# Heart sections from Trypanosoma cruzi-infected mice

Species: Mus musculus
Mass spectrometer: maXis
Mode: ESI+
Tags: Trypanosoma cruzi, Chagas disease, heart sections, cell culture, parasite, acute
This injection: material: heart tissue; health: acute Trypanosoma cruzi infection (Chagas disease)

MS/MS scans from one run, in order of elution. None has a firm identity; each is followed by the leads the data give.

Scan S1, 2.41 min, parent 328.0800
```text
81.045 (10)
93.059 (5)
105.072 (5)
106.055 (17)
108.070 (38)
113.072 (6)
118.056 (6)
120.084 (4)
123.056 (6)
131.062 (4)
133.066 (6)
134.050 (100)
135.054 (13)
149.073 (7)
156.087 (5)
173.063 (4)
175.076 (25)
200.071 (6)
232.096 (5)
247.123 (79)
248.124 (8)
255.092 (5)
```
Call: By mass alone: 113.072 C5H9N2O+, 81.045 C4H5N2+.

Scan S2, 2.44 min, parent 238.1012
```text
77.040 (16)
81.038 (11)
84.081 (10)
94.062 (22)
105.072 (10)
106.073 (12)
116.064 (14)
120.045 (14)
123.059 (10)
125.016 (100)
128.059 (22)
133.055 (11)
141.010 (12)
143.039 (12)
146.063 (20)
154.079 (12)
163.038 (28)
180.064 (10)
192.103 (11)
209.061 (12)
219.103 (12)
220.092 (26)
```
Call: [M+H]+ of C13H16ClNO; best candidate, uncertain: Ketamine, CNC1(c2ccccc2Cl)CCCCC1=O.

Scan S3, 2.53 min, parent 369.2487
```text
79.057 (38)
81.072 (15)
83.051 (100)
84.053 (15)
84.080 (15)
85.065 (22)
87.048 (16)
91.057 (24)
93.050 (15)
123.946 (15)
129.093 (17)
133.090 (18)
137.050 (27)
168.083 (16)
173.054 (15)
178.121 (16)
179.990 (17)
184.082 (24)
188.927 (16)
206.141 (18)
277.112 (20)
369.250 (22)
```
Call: By mass alone: 173.054 C6H9N2O4+, 129.093 C7H13O2+, 84.080 C5H10N+. Often a marker: 84.080 (lysine or pipecolate immonium); isomers are possible.

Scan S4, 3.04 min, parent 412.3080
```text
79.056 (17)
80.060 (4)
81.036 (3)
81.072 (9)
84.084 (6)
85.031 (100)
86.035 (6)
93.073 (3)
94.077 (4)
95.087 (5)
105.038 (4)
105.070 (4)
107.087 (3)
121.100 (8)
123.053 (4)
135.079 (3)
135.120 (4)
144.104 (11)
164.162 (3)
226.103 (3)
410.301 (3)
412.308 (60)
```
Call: The ion is C23H42NO5+. A better scan would help confirm this. Much of the strong signal is not assigned to this ion.
